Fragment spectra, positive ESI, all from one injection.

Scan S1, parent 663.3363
Ion at 86.0968, int. 9 [C5H12N+] | Ion at 89.0599, int. 16 | Ion at 133.0854, int. 15 | Ion at 180.1034, int. 43 | Ion at 217.1067, int. 8 | Ion at 303.1706, int. 7 [C17H23N2O3+] | Ion at 343.1628, int. 100 | Ion at 344.1654, int. 22 | Ion at 349.1860, int. 8 | Ion at 481.2661, int. 9 | Ion at 525.2867, int. 9 | Ion at 649.2642, int. 7 | Ion at 661.3278, int. 12 | Ion at 663.3372, int. 8 [C34H48N4NaO8+ (precursor)]
ID: Likely formula C17H24N2O4 ([2M+Na]+, ion C34H48N4NaO8+). Another ion of the same compound would help confirm this. RT 236 s.

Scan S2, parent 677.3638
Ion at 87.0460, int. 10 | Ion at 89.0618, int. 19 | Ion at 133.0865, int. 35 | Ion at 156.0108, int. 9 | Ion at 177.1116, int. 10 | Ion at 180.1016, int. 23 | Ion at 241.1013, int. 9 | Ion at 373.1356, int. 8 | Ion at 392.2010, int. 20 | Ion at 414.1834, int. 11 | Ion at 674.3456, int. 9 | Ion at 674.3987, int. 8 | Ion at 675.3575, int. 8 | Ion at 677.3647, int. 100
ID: Small ions: 133.0865 C6H13O3+. RT 237 s.

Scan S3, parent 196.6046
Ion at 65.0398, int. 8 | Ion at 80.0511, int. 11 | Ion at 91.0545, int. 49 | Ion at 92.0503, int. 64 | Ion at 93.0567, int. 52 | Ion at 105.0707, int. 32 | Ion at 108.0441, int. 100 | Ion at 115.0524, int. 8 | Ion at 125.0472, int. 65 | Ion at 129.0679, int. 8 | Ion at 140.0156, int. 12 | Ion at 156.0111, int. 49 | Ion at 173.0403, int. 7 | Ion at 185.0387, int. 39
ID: No annotation. RT 238 s.

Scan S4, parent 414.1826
Ion at 126.0909, int. 7 [C7H12NO+] | Ion at 172.0703, int. 6 [C4H11N3NaO3+] | Ion at 173.0788, int. 4 | Ion at 180.1019, int. 4 [C10H14NO2+] | Ion at 215.1128, int. 6 | Ion at 231.1127, int. 10 [C13H15N2O2+ (C7H14NNaOS lost)] | Ion at 232.1026, int. 3 [C13H16N2S+•] | Ion at 273.1364, int. 4 | Ion at 274.1091, int. 4 | Ion at 291.1346, int. 11 | Ion at 341.1870, int. 3 [C20H25N2O3+ (H4NNaS lost)] | Ion at 375.2119, int. 5 | Ion at 397.1567, int. 14 [C20H26N2NaO3S+ (NH3 lost)] | Ion at 414.1820, int. 100 [C20H29N3NaO3S+ (precursor)]
ID: [M+Na]+ of C20H29N3O3S; best candidate, uncertain: CC(C)CN(CC(O)C(N)Cc1ccccc1)S(=O)(=O)c1ccc(N)cc1. Likely class: Benzene and substituted derivatives. Another ion of the same compound would help confirm this. RT 239 s.

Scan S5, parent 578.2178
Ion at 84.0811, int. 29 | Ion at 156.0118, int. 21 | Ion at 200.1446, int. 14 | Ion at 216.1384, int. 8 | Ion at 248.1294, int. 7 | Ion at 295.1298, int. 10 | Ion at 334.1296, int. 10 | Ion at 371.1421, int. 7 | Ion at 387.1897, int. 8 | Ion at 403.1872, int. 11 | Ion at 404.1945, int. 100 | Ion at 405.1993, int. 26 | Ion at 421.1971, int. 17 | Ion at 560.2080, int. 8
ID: Small ions: 84.0811 C5H10N+. Formula candidates: C27H36N3O9S+, score 0.27. RT 239 s.

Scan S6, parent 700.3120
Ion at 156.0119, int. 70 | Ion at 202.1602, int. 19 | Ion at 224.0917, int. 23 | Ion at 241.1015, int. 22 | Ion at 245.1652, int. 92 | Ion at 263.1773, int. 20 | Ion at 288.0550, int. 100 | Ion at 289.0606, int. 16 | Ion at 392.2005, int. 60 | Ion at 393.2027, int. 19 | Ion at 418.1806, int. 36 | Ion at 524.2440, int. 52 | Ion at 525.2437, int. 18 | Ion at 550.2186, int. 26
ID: Not annotated. RT 240 s.

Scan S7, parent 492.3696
Ion at 84.0819, int. 8 | Ion at 128.0715, int. 16 [C6H10NO2+] | Ion at 168.1029, int. 15 [C9H14NO2+] | Ion at 180.1027, int. 18 [C10H14NO2+] | Ion at 184.0718, int. 5 | Ion at 202.0842, int. 48 | Ion at 203.0864, int. 5 | Ion at 259.1062, int. 6 | Ion at 369.1435, int. 8 | Ion at 409.1984, int. 6 | Ion at 474.3581, int. 100 [C29H48NO4+ (H2O lost)] | Ion at 475.3600, int. 42 | Ion at 476.3657, int. 6 | Ion at 492.3646, int. 5
ID: Best ion formula, uncertain: C29H50NO5+. RT 240 s.

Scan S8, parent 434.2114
Ion at 108.0451, int. 8 [C6H6NO+] | Ion at 120.0814, int. 9 [C8H10N+ (*C(N)Cc1ccccc1)] | Ion at 134.0607, int. 31 [C8H8NO+ (*c1ccc(NC(C)=O)cc1)] | Ion at 146.0966, int. 5 [C10H12N+] | Ion at 150.0550, int. 6 [C8H8NO2+] | Ion at 156.0130, int. 6 | Ion at 162.0665, int. 11 [C8H8N3O+] | Ion at 180.1036, int. 5 | Ion at 198.0227, int. 100 [C8H8NO3S+ (*S(=O)(=O)c1ccc(NC(C)=O)cc1)] | Ion at 199.0263, int. 10 | Ion at 202.1574, int. 5 | Ion at 283.1115, int. 15 [C13H19N2O3S+ (*CN(CC(C)C)S(=O)(=O)c1ccc(NC(C)=O)cc1)] | Ion at 434.2131, int. 6 [C22H32N3O4S+ (precursor)]
ID: [M+H]+ of C22H31N3O4S, probably CC(=O)Nc1ccc(S(=O)(=O)N(CC(C)C)CC(O)C(N)Cc2ccccc2)cc1. Likely class: Benzene and substituted derivatives. RT 241 s.
Structure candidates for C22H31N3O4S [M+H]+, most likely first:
  CC(=O)Nc1ccc(S(=O)(=O)N(CC(C)C)CC(O)C(N)Cc2ccccc2)cc1 (0.76)
  other (0.24)

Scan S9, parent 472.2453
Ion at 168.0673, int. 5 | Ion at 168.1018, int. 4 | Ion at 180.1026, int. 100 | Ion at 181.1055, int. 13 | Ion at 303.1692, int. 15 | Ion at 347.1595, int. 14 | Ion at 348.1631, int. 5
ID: Formula candidates: C25H34N3O6+, score 0.40. RT 241 s.

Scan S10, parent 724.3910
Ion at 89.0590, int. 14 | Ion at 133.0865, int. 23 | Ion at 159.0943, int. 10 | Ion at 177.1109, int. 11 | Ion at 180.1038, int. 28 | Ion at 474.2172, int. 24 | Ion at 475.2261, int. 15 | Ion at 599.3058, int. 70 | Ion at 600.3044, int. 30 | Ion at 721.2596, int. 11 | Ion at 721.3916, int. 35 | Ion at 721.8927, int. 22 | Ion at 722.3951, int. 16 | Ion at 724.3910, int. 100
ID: Small ions: 133.0865 C6H13O3+. RT 242 s.

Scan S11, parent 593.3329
Ion at 343.1658, int. 51 [C19H23N2O4+] | Ion at 344.1731, int. 100 [C19H24N2O4+•] | Ion at 345.1768, int. 23 | Ion at 468.2493, int. 24 [C26H34N3O5+ (C7H11NO lost)] | Ion at 469.2564, int. 21 [C26H35N3O5+•] | Ion at 470.2597, int. 6 | Ion at 593.3329, int. 47 [C33H45N4O6+ (precursor)]
ID: Likely formula C33H44N4O6 ([M+H]+, ion C33H45N4O6+). Likely class: Tetrapyrroles and derivatives. RT 244 s.
Structure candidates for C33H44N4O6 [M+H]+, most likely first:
  CCC1=C(C)C(Cc2[nH]c(C=C3N=C(CC4NC(=O)C(C)C4CC)C(C)=C3CCC(=O)O)c(CCC(=O)O)c2C)NC1=O (in silico) (0.16)
  other (0.84)

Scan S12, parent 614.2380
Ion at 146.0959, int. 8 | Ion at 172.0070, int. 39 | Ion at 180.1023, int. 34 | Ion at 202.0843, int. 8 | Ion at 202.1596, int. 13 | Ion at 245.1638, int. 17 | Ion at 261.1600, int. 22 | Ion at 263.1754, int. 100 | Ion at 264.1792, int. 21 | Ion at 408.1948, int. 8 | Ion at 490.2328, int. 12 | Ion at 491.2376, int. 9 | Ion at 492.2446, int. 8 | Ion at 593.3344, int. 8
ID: Small ions: 146.0959 C10H12N+. RT 245 s.

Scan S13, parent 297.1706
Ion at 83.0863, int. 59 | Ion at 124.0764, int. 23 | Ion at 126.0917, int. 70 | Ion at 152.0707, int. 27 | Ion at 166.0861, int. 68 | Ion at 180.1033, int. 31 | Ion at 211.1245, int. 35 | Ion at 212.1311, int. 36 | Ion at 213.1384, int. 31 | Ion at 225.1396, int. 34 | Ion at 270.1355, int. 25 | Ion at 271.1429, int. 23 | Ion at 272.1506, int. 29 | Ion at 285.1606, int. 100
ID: Best ion formula, uncertain: C16H25O5+. The call may need more than this one scan. Some main peaks are unassigned, so the spectrum may be mixed. RT 247 s.

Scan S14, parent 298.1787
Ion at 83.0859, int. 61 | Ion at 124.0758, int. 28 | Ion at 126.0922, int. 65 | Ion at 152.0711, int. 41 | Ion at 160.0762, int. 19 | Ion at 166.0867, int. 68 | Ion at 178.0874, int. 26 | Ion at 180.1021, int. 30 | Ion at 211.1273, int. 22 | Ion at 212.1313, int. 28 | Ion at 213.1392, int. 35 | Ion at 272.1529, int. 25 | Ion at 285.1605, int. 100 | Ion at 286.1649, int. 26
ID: Small ions: 152.0711 C8H10NO2+, 126.0922 C7H12NO+, 124.0758 C7H10NO+, 83.0859 C6H11+. RT 248 s.

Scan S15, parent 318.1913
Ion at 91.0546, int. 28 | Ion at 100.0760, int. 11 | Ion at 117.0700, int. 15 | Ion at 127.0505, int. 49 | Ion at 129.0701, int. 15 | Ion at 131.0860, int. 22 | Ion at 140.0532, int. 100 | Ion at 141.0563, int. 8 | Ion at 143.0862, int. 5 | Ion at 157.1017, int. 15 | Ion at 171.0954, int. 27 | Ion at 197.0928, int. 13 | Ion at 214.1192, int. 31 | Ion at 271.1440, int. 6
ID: Small ions: 143.0862 C11H11+, 127.0505 C5H7N2O2+, 117.0700 C9H9+, 100.0760 C5H10NO+, 91.0546 C7H7+. RT 249 s.

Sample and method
Organism or sample type: Homo sapiens
Instrument: maXis
Preparation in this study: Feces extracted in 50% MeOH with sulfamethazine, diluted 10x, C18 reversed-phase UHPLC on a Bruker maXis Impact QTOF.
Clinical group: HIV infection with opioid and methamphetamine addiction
Extract: 50% methanol
Material: feces
Method: C18 RP-UHPLC, Bruker maXis Impact
Treatment: no buffer
Title: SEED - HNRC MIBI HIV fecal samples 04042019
Keywords: CMI, SEED, HIV, fecal, Human
